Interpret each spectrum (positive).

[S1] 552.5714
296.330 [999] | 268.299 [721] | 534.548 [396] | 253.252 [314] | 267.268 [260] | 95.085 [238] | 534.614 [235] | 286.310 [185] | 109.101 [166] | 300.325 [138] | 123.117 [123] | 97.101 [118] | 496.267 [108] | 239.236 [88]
Ion C36H74NO2+, likely [M+H]+ of C36H73NO2; structure open. Confidence 0.74. Elutes at 3780 s.
Candidates for C36H73NO2 [M+H]+, with the chance of each: 6% N-(1-hydroxyoctadecan-2-yl)octadecanamide, CCCCCCCCCCCCCCCCCC(=O)NC(CO)CCCCCCCCCCCCCCCC; 5% N-hydroxy-N-octadecyloctadecanamide, CCCCCCCCCCCCCCCCCCN(O)C(=O)CCCCCCCCCCCCCCCCC; 89% none of these
Peaks: 95.085 = C7H11+; 97.101 = C7H13+; 109.101 = C8H13+; 123.117 = C9H15+; 239.236 = C16H31O+; 253.252 = C17H33O+; 267.268 = C18H35O+; 268.299 = C18H38N+; 286.310 = C18H40NO+; 296.330 = C20H42N+; 300.325 = C19H42NO+

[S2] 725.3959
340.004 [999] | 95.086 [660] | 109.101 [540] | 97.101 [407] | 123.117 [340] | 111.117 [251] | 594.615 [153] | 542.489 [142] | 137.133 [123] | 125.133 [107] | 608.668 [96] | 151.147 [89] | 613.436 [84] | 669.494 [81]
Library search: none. Formula: undetermined. Low-mass fragments fit 137.133 C10H17+, 125.133 C9H17+, 123.117 C9H15+, 111.117 C8H15+, 109.101 C8H13+, 97.101 C7H13+, 95.086 C7H11+. Elutes at 3822 s.

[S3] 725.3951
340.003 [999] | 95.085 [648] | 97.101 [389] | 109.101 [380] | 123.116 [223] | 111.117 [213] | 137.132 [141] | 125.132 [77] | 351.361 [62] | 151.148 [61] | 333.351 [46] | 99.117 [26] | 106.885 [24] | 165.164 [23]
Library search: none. Formula: undetermined. Low-mass fragments fit 151.148 C11H19+, 137.132 C10H17+, 125.132 C9H17+, 123.116 C9H15+, 111.117 C8H15+, 109.101 C8H13+, 97.101 C7H13+, 95.085 C7H11+. Elutes at 3757 s.

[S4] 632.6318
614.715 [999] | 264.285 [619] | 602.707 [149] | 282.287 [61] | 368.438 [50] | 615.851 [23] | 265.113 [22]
Composition C42H82NO2+; not identified further. A better scan would help confirm this. Much of the strong signal is not assigned to this ion. Elutes at 3782 s.

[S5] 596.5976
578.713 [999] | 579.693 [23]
Composition C38H78NO3+; not identified further. A better scan would help confirm this. Much of the strong signal is not assigned to this ion. Elutes at 3788 s.

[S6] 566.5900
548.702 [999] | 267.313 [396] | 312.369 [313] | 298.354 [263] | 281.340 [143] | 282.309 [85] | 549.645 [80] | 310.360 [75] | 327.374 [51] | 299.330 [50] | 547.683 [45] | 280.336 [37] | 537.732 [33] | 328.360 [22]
Composition C37H76NO2+; not identified further. A better scan would help confirm this. Much of the strong signal is not assigned to this ion. Elutes at 3796 s.

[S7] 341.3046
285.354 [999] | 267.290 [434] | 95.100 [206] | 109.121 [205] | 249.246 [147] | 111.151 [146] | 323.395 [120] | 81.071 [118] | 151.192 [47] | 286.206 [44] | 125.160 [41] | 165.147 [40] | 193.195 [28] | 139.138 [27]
Composition C21H41O3+; not identified further. A better scan would help confirm this. Elutes at 3755 s.

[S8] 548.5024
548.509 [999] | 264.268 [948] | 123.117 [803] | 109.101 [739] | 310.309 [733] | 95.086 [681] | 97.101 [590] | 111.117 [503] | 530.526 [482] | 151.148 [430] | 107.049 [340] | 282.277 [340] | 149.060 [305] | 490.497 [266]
Likely inorganic or metal-containing ion. A better scan would help confirm this. Confidence 0.75. Elutes at 3772 s.

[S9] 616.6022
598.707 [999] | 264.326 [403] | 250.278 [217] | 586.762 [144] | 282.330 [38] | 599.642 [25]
Composition C41H78NO2+; not identified further. A better scan would help confirm this. Much of the strong signal is not assigned to this ion. Elutes at 3799 s.

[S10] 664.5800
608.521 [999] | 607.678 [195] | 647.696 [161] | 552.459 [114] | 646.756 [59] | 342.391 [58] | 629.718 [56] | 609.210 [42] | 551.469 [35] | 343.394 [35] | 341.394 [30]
Likely inorganic or metal-containing ion. Confidence 0.80. Elutes at 3758 s.

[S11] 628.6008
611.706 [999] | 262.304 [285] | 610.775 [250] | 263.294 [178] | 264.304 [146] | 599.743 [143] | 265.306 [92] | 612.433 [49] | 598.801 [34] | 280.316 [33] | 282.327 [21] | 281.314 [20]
Composition C42H78NO2+; not identified further. A better scan would help confirm this. Much of the strong signal is not assigned to this ion. Elutes at 3767 s.

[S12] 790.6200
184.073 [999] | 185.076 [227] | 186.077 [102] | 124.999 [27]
Best ion formula, uncertain: C44H87NO8P+. What was isolated is the M+2 isotope of that ion. Confidence 0.52. Elutes at 3746 s.

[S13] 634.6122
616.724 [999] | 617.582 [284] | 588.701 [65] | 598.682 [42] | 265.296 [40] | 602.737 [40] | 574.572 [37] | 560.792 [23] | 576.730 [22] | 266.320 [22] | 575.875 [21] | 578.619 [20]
Composition C41H80NO3+; not identified further. A better scan would help confirm this. Elutes at 3803 s.

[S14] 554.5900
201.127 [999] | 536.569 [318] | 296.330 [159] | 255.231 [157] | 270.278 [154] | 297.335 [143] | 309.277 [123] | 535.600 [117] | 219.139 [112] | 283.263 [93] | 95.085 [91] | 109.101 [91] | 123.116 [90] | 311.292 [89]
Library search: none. Formula: undetermined. Low-mass fragments fit 123.116 C9H15+, 109.101 C8H13+, 95.085 C7H11+. Elutes at 3815 s.

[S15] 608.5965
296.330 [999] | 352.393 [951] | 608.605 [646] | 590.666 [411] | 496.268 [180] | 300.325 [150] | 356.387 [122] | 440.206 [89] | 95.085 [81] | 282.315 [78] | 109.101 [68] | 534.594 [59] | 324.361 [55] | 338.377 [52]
Ion C39H78NO3+, likely [M+H]+ of C39H77NO3; structure open. Confidence 0.71. Elutes at 3809 s.
Peaks: 95.085 = C7H11+; 109.101 = C8H13+; 282.315 = C19H40N+; 296.330 = C20H42N+; 300.325 = C19H42NO+; 324.361 = C22H46N+; 338.377 = C23H48N+; 352.393 = C24H50N+; 356.387 = C23H50NO+; 534.594 = C37H76N+

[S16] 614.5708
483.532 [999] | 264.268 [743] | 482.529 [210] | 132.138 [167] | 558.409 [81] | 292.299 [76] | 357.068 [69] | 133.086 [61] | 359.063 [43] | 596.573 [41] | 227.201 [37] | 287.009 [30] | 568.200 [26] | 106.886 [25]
Best ion formula, uncertain: C37H76NO5+. A better scan would help confirm this. Confidence 0.73. Elutes at 3823 s.
Peaks: 264.268 = C18H34N+; 292.299 = C20H38N+; 482.529 = C32H68NO+

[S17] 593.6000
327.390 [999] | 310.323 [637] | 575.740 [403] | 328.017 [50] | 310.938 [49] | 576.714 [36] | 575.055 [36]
Composition C38H77N2O2+; not identified further. A better scan would help confirm this. Much of the strong signal is not assigned to this ion. Elutes at 3794 s.

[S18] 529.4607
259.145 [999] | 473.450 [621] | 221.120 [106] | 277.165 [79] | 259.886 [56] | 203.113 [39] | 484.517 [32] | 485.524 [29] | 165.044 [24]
Composition C35H61O3+; not identified further. A better scan would help confirm this. Much of the strong signal is not assigned to this ion. Elutes at 3828 s.

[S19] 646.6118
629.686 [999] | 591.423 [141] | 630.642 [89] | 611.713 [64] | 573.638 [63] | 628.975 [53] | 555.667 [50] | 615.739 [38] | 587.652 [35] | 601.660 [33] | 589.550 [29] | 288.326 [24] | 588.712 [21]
Best ion formula, uncertain: C42H80NO3+. A better scan would help confirm this. Much of the strong signal is not assigned to this ion. Elutes at 3769 s.

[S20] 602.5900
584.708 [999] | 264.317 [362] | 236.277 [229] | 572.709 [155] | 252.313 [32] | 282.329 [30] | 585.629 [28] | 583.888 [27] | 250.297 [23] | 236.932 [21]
Composition C40H76NO2+; not identified further. A better scan would help confirm this. Much of the strong signal is not assigned to this ion. Elutes at 3746 s.

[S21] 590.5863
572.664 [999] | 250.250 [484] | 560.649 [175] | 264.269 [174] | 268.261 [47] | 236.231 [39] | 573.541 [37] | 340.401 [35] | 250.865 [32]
Composition C39H76NO2+; not identified further. A better scan would help confirm this. Much of the strong signal is not assigned to this ion. Elutes at 3804 s.

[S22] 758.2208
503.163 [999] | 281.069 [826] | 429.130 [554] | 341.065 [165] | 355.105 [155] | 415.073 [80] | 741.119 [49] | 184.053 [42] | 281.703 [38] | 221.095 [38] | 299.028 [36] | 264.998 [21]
Likely siloxane background ion. A better scan would help confirm this. Confidence 0.93. Elutes at 3813 s.

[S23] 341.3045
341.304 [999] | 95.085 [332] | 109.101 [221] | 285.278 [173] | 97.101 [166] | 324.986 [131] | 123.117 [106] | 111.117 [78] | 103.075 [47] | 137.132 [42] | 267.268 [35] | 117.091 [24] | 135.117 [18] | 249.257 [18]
Probably MG 18:0, C21H42O4, as [M+H-H2O]+. Confidence 0.82. Elutes at 3829 s.
Peaks: 95.085 = C7H11+; 97.101 = C7H13+; 103.075 = C5H11O2+; 109.101 = C8H13+; 111.117 = C8H15+; 117.091 = C6H13O2+; 123.117 = C9H15+; 135.117 = C10H15+; 137.132 = C10H17+; 249.257 = C18H33+; 267.268 = C18H35O+; 285.278 = C18H37O2+; 341.304 = C21H41O3+ precursor

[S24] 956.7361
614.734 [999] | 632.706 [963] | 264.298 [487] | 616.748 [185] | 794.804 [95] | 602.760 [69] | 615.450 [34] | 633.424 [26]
Composition C54H102NO12+; not identified further. A better scan would help confirm this. Elutes at 3778 s.

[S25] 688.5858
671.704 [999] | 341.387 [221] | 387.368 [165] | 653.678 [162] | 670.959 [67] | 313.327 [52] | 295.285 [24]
Composition C43H78NO5+; not identified further. A better scan would help confirm this. Much of the strong signal is not assigned to this ion. Elutes at 3762 s.

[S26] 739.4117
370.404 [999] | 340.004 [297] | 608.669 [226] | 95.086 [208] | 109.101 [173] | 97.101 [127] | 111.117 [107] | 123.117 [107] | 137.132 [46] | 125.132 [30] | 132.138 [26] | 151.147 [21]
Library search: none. Formula: undetermined. Low-mass fragments fit 123.117 C9H15+, 111.117 C8H15+, 109.101 C8H13+, 97.101 C7H13+, 95.086 C7H11+. Elutes at 3826 s.

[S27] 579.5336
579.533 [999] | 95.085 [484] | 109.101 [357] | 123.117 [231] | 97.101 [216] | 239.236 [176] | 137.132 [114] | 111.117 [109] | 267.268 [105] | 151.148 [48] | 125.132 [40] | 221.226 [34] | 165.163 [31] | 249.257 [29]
Best ion formula, uncertain: C37H71O4+. Elutes at 3824 s.
Peaks: 95.085 = C7H11+; 97.101 = C7H13+; 109.101 = C8H13+; 111.117 = C8H15+; 123.117 = C9H15+; 125.132 = C9H17+; 137.132 = C10H17+; 151.148 = C11H19+; 165.163 = C12H21+; 221.226 = C16H29+; 239.236 = C16H31O+; 249.257 = C18H33+; 267.268 = C18H35O+; 579.533 = C37H71O4+ precursor

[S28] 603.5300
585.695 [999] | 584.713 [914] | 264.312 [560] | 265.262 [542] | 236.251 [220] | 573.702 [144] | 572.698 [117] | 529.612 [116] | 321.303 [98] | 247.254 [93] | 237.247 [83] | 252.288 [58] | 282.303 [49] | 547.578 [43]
Best ion formula, uncertain: C39H71O4+. A better scan would help confirm this. Much of the strong signal is not assigned to this ion. Elutes at 3742 s.

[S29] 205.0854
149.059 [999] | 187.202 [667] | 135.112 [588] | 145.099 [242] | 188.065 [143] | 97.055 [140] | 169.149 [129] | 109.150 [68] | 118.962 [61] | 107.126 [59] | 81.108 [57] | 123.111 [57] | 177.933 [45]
Best ion formula, uncertain: C12H13O3+. Much of the strong signal is not assigned to this ion. Elutes at 3798 s.

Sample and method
Species: Homo sapiens
Acquired on: LTQ Orbitrap Velos
Study design: Lipidomics of primary human lung fibroblasts infected with recombinant MERS coronavirus (icMERS-CoV) or mock-infected, sampled over a 0 to 48 h time course. The design aims to capture host lipid responses to infection.
Preparation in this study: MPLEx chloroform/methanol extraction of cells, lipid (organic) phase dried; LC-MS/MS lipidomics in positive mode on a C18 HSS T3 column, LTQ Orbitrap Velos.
Treatment: icMERS-CoV infection
Time: 12 h
Method: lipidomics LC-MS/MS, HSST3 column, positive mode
Material: primary lung fibroblasts
Project: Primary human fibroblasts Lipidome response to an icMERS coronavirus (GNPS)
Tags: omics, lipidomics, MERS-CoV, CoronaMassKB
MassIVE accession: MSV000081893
